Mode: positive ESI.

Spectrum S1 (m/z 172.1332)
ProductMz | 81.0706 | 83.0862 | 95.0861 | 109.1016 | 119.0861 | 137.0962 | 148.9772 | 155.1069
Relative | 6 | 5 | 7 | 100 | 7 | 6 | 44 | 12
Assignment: Likely formula C9H14O2 ([M+NH4]+, ion C9H18NO2+). It comes off at 327 s.
Peaks: 81.0706: C6H9+; 83.0862: C6H11+; 95.0861: C7H11+; 109.1016: C8H13+; 119.0861: C9H11+; 137.0962: C9H13O+; 155.1069: C9H15O2+

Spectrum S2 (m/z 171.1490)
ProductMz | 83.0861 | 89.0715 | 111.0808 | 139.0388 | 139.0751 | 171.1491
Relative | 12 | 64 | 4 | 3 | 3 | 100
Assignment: Likely formula C9H18N2O ([M+H]+, ion C9H19N2O+). It comes off at 308 s.
Peaks: 83.0861: C6H11+; 89.0715: C3H9N2O+; 111.0808: C7H11O+; 171.1491: C9H19N2O+ (precursor)
Candidates for C9H18N2O [M+H]+, with the chance of each: 3-Cyclohexyl-1,1-dimethylurea, CN(C)C(=O)NC1CCCCC1: 0.25; 1-Cyclohexyl-3-ethylurea, CCNC(=O)NC1CCCCC1: 0.05; none of these: 0.70

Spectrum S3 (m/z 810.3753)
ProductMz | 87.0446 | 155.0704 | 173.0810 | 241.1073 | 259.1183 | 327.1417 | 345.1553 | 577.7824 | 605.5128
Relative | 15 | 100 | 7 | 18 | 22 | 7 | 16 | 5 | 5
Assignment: Likely CC(O)CC(=O)OC(C)CC(=O)OC(C)CC(=O)OC(C)CC(=O)OC(C)CC(=O)OC(C)CC(=O)OC(C)CC(=O)OC(C)CC(=O)OC(C)CC(=O)O (C36H56O19, [M+NH4]+). Likely class: Carboxylic acids and derivatives. It comes off at 332 s.
Peaks: 87.0446: C4H7O2+; 155.0704: C8H11O3+; 173.0810: C8H13O4+; 241.1073: C12H17O5+; 259.1183: C12H19O6+; 345.1553: C16H25O8+
Candidates for C36H56O19 [M+NH4]+, with the chance of each: CC(O)CC(=O)OC(C)CC(=O)OC(C)CC(=O)OC(C)CC(=O)OC(C)CC(=O)OC(C)CC(=O)OC(C)CC(=O)OC(C)CC(=O)OC(C)CC(=O)O: 0.75; none of these: 0.25

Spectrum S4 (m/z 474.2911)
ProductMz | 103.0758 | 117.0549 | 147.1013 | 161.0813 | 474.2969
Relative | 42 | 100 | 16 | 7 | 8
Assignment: Tentatively COCCOCCOCCOCCOCCOCCOCCOCCOCC(=O)OC (C20H40O11, [M+NH4]+). Likely class: Carboxylic acids and derivatives. It comes off at 302 s.
Peaks: 103.0758: C5H11O2+; 117.0549: C5H9O3+; 147.1013: C7H15O3+; 161.0813: C7H13O4+; 474.2969: C20H44NO11+ (precursor)
Candidates for C20H40O11 [M+NH4]+, with the chance of each: COCCOCCOCCOCCOCCOCCOCCOCCOCC(=O)OC: 0.68; COCCOCCOCCOCCOCCOCCOCCOCCOCCC(=O)O: 0.05; none of these: 0.27

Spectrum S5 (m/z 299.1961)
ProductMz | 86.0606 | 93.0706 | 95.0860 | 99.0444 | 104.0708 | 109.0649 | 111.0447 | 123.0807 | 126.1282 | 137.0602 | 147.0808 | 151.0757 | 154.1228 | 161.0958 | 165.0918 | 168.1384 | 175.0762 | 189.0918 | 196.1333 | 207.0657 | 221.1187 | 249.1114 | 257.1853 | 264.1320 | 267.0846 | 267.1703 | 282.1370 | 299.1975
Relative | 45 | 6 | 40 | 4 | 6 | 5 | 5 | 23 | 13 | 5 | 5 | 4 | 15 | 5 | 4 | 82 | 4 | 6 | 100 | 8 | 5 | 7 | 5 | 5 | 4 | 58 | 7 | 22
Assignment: Precursor loses CH4O to 267.1703. Low-mass fragments fit 168.1384 C10H18NO+, 154.1228 C9H16NO+, 126.1282 C8H16N+, 123.0807 C8H11O+, 111.0447 C6H7O2+, 109.0649 C7H9O+, 104.0708 C4H10NO2+, 95.0860 C7H11+, 93.0706 C7H9+, 86.0606 C4H8NO+. Candidate ion formulas, none certain: C15H27N2O4+ (score 0.48, explains 82%). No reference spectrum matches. It comes off at 317 s.

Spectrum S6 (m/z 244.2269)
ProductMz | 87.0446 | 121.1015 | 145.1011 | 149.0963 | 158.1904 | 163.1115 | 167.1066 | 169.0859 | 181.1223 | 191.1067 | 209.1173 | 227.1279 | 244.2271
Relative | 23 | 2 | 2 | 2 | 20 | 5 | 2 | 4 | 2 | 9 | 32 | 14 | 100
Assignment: Composition C14H30NO2+; not identified further. It comes off at 304 s.

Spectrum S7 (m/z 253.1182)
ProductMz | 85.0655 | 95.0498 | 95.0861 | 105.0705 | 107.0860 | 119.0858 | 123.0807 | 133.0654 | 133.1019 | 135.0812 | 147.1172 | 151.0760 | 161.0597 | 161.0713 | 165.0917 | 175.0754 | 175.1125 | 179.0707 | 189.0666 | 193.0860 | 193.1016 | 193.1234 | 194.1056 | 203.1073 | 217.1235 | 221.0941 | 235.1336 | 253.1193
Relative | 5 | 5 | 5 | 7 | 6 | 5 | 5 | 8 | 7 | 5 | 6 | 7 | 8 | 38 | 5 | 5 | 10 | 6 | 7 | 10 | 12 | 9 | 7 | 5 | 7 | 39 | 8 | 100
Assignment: Likely formula C12H16N2O4 ([M+H]+, ion C12H17N2O4+). It comes off at 324 s.
Peaks: 85.0655: C5H9O+; 95.0498: C6H7O+; 95.0861: C7H11+; 105.0705: C8H9+; 107.0860: C8H11+; 119.0858: C9H11+; 123.0807: C8H11O+; 133.0654: C9H9O+; 133.1019: C10H13+; 135.0812: C9H11O+; 147.1172: C11H15+; 151.0760: C9H11O2+; 161.0597: C10H9O2+; 161.0713: C9H9N2O+; 165.0917: C10H13O2+; 175.0754: C11H11O2+; 179.0707: C10H11O3+; 189.0666: C10H9N2O2+; 193.0860: C11H13O3+; 194.1056: C10H14N2O2+•; 253.1193: C12H17N2O4+ (precursor)

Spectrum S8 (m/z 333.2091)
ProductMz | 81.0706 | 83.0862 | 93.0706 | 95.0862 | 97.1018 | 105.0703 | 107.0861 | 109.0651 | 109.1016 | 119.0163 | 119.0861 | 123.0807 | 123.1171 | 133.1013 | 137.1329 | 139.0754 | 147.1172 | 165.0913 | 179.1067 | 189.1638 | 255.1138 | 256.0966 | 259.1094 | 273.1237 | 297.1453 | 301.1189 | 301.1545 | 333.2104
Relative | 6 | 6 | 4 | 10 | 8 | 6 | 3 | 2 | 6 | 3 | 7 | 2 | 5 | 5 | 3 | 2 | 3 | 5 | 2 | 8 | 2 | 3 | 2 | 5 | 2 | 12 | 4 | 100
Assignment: Low-mass fragments fit 147.1172 C11H15+, 137.1329 C10H17+, 133.1013 C10H13+, 123.1171 C9H15+, 123.0807 C8H11O+, 119.0861 C9H11+, 109.1016 C8H13+, 109.0651 C7H9O+, 107.0861 C8H11+, 105.0703 C8H9+, 97.1018 C7H13+, 95.0862 C7H11+, 93.0706 C7H9+. Formula: undetermined. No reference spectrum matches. It comes off at 330 s.

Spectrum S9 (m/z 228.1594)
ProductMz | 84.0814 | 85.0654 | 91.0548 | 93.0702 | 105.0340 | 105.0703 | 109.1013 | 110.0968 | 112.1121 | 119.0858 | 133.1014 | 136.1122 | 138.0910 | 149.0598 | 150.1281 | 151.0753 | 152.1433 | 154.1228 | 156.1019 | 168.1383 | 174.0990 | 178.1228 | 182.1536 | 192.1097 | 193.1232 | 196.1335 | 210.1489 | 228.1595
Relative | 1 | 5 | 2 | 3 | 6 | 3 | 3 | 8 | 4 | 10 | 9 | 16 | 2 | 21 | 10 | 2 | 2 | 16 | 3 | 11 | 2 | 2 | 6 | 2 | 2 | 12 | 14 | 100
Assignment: Likely formula C12H21NO3 ([M+H]+, ion C12H22NO3+). It comes off at 325 s.
Peaks: 84.0814: C5H10N+; 85.0654: C5H9O+; 91.0548: C7H7+; 93.0702: C7H9+; 105.0340: C7H5O+; 105.0703: C8H9+; 109.1013: C8H13+; 110.0968: C7H12N+; 112.1121: C7H14N+; 119.0858: C9H11+; 133.1014: C10H13+; 136.1122: C9H14N+; 138.0910: C8H12NO+; 150.1281: C10H16N+; 151.0753: C9H11O2+; 152.1433: C10H18N+; 154.1228: C9H16NO+; 156.1019: C8H14NO2+; 168.1383: C10H18NO+; 178.1228: C11H16NO+; 182.1536: C11H20NO+; 193.1232: C12H17O2+; 196.1335: C11H18NO2+; 210.1489: C12H20NO2+; 228.1595: C12H22NO3+ (precursor)

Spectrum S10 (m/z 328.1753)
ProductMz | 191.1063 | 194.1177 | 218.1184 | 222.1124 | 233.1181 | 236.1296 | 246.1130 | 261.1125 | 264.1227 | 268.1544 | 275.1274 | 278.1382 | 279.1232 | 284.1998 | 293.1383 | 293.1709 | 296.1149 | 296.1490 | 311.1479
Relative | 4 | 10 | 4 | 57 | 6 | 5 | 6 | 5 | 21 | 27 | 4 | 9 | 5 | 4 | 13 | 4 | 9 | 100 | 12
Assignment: Likely formula C16H25NO6 ([M+H]+, ion C16H26NO6+). It comes off at 312 s.
Peaks: 191.1063: C12H15O2+; 194.1177: C11H16NO2+; 218.1184: C13H16NO2+; 222.1124: C12H16NO3+; 233.1181: C14H17O3+; 236.1296: C13H18NO3+; 246.1130: C14H16NO3+; 261.1125: C15H17O4+; 264.1227: C14H18NO4+; 268.1544: C14H22NO4+; 279.1232: C15H19O5+; 293.1383: C16H21O5+; 296.1490: C15H22NO5+

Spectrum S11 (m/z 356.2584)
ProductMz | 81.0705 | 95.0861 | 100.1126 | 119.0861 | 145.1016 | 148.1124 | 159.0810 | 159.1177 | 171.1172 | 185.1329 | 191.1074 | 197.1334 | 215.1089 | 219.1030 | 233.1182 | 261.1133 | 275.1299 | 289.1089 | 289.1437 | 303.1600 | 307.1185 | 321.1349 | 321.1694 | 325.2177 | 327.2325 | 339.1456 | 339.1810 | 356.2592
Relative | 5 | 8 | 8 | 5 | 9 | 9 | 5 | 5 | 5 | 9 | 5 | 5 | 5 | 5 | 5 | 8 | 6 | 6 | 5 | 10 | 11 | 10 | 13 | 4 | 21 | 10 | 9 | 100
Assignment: Precursor loses CH5N to 325.2177. Low-mass fragments fit 171.1172 C13H15+, 148.1124 C10H14N+, 145.1016 C11H13+, 119.0861 C9H11+, 100.1126 C6H14N+, 95.0861 C7H11+, 81.0705 C6H9+. Formula: undetermined. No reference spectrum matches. It comes off at 334 s.

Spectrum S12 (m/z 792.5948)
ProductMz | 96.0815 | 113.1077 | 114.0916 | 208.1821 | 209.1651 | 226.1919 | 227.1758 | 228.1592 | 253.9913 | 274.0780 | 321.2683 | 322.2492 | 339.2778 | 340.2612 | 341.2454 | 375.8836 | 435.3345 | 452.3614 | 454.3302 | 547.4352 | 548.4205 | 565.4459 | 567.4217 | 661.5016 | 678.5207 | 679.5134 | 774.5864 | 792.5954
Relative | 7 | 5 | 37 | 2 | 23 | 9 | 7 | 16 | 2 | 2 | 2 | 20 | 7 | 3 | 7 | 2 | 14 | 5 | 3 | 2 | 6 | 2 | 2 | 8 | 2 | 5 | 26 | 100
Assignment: Precursor loses H2O to 774.5864. Low-mass fragments fit 114.0916 C6H12NO+, 113.1077 C6H13N2+, 96.0815 C6H10N+. Formula: undetermined. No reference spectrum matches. It comes off at 309 s.

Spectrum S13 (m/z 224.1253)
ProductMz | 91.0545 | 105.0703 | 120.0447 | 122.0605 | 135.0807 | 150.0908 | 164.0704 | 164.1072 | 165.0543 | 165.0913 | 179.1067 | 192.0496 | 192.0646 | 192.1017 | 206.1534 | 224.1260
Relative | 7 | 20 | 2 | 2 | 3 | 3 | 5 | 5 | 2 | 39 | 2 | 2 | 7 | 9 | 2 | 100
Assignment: Likely formula C10H19NO3 ([M+Na]+, ion C10H19NNaO3+). Likely class: Fatty Acyls. Another ion of the same compound would help confirm this. It comes off at 314 s.
Peaks: 91.0545: C7H7+; 105.0703: C8H9+; 122.0605: C7H8NO+; 135.0807: C9H11O+; 150.0908: C9H12NO+; 164.1072: C10H14NO+; 165.0913: C10H13O2+; 224.1260: C10H19NNaO3+ (precursor)

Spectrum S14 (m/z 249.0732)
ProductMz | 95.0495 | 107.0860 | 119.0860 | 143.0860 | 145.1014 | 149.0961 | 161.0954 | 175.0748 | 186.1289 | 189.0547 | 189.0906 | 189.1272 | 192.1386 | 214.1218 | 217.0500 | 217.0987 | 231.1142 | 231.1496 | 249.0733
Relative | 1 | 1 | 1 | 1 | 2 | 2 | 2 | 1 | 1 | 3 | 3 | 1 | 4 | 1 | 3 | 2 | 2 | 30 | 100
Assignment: Composition C11H14NaO5+; not identified further. Another ion of the same compound would help confirm this. It comes off at 329 s.

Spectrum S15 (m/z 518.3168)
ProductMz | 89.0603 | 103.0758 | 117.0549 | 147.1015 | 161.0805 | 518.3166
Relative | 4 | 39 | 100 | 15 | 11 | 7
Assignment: Tentatively COCCOCCOCCOCCOCCOCCOCCOCCOCCOCC(=O)OC (C22H44O12, [M+NH4]+). Likely class: Carboxylic acids and derivatives. It comes off at 313 s.
Peaks: 89.0603: C4H9O2+; 103.0758: C5H11O2+; 117.0549: C5H9O3+; 147.1015: C7H15O3+; 161.0805: C7H13O4+; 518.3166: C22H48NO12+ (precursor)
Candidates for C22H44O12 [M+NH4]+, with the chance of each: COCCOCCOCCOCCOCCOCCOCCOCCOCCOCC(=O)OC: 0.64; COCCOCCOCCOCCOCCOCCOCCOCCOCCOCCC(=O)O: 0.14; none of these: 0.22

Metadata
Acquired on: Q Exactive
Study design: Marine dissolved organic matter from surface seawater at a pier was analysed by two-dimensional LC-MS/MS. Fractions from the first-dimension separation and pooled samples were measured, with blanks for background.
Method: basic mobile phase
Run type: pooled QC
Study: 2D-DOM I
